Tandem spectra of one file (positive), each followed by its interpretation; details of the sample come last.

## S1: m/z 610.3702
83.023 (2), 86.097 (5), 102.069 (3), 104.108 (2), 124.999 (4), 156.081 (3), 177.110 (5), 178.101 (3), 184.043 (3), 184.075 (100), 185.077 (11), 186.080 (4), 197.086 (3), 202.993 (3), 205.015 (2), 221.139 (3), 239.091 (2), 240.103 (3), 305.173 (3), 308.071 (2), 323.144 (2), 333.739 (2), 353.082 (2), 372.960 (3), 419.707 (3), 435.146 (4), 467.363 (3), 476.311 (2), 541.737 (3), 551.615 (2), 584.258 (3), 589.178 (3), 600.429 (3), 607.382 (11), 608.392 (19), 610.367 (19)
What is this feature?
A weak lead: PC 21:1;O2, C29H56NO10P, [M+H]+. A better scan would help confirm this. Observed at 544 s.
Peaks:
86.097 C5H12N+
184.075 C5H15NO4P+

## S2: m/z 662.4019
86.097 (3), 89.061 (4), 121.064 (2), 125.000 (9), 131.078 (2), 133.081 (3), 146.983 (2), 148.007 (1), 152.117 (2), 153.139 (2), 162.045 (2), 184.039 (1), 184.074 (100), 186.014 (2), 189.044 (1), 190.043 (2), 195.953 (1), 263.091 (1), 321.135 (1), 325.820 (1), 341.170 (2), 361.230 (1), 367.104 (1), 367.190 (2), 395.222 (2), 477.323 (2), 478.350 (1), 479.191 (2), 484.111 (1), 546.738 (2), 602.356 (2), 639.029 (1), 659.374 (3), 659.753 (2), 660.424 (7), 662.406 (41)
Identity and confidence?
C33H61NO10P+; most likely C33H60NO10P as [M+H]+. No structure assigned. Observed at 545 s.
Peaks:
125.000 C2H6O4P+
184.074 C5H15NO4P+
662.406 precursor

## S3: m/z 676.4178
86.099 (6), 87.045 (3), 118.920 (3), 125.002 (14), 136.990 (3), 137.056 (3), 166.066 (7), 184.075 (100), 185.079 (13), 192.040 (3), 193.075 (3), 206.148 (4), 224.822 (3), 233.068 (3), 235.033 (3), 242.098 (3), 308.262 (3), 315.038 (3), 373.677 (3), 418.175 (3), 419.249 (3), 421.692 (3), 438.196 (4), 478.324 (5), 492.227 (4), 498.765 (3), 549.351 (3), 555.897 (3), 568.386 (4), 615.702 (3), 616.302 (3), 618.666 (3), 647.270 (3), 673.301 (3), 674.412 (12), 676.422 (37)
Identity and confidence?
Probably PC 26:3;O2, C34H62NO10P, as [M+H]+. Observed at 545 s.
Peaks:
166.066 C12H8N+
184.075 C5H15NO4P+
676.422 precursor

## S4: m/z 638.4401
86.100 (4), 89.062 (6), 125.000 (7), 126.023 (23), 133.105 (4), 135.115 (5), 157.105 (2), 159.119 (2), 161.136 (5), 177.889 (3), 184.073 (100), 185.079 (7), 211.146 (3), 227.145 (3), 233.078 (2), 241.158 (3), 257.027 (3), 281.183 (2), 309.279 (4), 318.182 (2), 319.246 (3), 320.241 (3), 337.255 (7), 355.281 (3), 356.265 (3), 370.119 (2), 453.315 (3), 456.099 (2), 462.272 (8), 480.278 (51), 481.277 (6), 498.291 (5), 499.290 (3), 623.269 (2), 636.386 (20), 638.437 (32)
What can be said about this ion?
C32H65NO9P+; most likely C32H64NO9P as [M+H]+. No structure assigned. Likely class: Glycerophospholipids. Observed at 547 s.
Peaks:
125.000 C2H6O4P+
184.073 C5H15NO4P+
337.255 C24H33O+
638.437 precursor

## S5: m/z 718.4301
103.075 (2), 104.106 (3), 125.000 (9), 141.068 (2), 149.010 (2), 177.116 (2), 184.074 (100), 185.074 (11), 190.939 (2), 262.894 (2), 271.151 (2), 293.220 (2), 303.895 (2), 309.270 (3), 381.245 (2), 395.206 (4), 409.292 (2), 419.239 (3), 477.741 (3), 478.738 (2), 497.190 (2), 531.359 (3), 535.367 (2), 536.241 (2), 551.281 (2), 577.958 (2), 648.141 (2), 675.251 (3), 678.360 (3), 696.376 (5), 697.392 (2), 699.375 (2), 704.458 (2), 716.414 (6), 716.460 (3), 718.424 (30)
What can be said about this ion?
A weak lead: PC 28:4;O3, C36H64NO11P, [M+H]+. Observed at 547 s.
Peaks:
125.000 C2H6O4P+
184.074 C5H15NO4P+

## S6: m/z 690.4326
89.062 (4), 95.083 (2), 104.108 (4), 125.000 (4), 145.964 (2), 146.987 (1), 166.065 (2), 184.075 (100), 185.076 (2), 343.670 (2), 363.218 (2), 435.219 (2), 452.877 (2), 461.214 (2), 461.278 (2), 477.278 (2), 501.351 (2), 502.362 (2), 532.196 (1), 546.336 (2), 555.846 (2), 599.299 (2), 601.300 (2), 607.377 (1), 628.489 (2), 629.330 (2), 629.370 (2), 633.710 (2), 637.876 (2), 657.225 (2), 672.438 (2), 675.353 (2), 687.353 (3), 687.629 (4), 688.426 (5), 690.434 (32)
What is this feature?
A weak lead: PS 29:2, C35H64NO10P, [M+H]+. Observed at 548 s.
Peaks:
125.000 C2H6O4P+
184.075 C5H15NO4P+
690.434 precursor

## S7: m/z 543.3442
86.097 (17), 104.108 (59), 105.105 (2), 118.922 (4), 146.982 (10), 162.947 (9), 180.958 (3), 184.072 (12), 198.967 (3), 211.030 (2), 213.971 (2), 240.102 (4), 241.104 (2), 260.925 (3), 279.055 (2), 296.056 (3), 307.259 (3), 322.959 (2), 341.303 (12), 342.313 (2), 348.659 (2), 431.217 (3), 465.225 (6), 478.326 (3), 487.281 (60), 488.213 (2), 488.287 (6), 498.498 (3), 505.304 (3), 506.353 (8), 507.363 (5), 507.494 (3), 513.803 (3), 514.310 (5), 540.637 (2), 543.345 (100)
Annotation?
Formula: undetermined. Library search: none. Observed at 551 s.

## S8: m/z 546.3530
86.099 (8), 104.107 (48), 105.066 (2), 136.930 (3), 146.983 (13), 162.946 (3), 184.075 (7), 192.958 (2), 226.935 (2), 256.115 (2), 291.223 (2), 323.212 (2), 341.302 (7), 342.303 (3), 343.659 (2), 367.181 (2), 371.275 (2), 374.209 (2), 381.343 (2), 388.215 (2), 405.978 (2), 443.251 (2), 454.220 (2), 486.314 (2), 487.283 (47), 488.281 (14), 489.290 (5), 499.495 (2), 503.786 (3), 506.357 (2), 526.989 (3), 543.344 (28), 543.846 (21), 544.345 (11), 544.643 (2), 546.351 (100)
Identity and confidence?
Mass differences fit C3H9N to 487.283. Formula: undetermined. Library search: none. Observed at 551 s.

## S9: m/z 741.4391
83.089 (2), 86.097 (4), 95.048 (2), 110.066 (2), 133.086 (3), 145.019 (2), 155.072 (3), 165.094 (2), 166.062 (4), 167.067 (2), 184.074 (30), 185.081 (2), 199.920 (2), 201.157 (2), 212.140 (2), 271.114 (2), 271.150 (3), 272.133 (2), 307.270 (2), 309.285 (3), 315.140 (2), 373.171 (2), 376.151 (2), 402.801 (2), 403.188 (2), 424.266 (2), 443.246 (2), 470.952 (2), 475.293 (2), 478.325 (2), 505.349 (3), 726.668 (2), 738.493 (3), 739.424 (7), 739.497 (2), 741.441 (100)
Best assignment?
Formula: undetermined. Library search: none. Observed at 554 s.

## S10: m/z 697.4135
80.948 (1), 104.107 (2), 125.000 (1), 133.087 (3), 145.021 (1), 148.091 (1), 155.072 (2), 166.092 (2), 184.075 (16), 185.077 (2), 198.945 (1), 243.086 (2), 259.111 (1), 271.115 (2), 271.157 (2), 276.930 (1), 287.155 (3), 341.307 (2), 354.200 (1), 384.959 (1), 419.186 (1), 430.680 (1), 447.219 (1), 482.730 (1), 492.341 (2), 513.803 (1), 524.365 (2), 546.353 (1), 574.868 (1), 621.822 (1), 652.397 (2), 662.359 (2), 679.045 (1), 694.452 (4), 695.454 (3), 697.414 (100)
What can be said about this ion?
Formula: undetermined. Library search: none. Observed at 555 s.

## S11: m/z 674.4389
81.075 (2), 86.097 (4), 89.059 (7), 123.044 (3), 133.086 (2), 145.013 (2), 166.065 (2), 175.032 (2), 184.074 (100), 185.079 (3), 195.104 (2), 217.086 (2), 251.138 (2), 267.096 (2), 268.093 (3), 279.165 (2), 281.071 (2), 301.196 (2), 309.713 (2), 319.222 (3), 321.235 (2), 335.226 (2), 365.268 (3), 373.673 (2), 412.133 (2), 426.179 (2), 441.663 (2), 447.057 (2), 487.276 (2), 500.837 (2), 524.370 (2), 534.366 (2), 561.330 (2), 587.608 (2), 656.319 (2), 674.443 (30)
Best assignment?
Tentative composition C35H65NO9P+. Observed at 556 s.
Peaks:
184.074 C5H15NO4P+
674.443 precursor

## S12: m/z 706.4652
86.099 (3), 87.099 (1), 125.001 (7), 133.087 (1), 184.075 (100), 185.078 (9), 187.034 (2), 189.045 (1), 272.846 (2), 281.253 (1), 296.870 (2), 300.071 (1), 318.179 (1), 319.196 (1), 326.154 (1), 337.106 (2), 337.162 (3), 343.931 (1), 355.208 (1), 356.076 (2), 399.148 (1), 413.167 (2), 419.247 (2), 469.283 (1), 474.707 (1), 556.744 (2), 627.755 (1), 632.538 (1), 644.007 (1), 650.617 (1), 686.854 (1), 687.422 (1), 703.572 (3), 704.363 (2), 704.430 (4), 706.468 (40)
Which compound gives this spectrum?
C36H69NO10P+; most likely C36H68NO10P as [M+H]+. No structure assigned. Observed at 558 s.
Peaks:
125.001 C2H6O4P+
184.075 C5H15NO4P+
706.468 precursor

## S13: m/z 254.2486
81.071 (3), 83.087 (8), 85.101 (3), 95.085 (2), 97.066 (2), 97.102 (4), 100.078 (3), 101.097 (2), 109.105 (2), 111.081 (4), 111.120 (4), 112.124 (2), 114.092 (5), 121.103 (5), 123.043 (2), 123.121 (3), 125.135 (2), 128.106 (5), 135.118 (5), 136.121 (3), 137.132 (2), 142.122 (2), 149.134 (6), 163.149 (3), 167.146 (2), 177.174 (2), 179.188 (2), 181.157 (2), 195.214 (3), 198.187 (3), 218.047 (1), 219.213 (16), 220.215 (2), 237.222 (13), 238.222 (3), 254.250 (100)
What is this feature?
Probably FA 16:1 amide, C16H31NO, as [M+H]+. Observed at 559 s.
Peaks:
83.087 C6H11+
85.101 C6H13+
95.085 C7H11+
97.066 C6H9O+
97.102 C7H13+
101.097 C6H13O+
111.081 C7H11O+
114.092 C6H12NO+
135.118 C10H15+
198.187 C12H24NO+
219.213 C16H27+
237.222 C16H29O+
254.250 precursor

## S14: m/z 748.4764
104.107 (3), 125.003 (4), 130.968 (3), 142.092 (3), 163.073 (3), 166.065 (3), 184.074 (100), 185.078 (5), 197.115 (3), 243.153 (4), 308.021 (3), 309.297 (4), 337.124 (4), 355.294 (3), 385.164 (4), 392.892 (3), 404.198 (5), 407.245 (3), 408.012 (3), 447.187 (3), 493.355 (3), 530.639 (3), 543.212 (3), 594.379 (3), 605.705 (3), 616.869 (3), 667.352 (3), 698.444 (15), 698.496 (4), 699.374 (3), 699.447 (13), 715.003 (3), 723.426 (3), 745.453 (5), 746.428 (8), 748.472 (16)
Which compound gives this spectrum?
Tentative composition C38H71NO11P+. Observed at 567 s.
Peaks:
184.074 C5H15NO4P+
698.444 C37H65NO9P+
699.447 C37H66NO9P+•
748.472 precursor

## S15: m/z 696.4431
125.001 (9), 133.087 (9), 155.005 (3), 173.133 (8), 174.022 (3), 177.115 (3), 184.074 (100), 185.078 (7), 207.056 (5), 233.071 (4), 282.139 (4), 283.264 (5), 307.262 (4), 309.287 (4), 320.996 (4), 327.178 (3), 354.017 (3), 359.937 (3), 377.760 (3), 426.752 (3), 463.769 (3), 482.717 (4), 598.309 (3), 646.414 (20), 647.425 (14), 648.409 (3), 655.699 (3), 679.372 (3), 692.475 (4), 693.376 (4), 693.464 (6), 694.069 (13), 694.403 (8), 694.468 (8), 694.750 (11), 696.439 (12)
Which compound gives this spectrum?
Formula: undetermined. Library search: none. Observed at 571 s.

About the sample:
Source: Mus musculus
Instrument: maXis 4G
Preparation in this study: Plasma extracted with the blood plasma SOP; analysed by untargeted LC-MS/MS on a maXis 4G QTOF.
Run details: group: germ-free mouse
Study: Nobel twin study blood plasma
MassIVE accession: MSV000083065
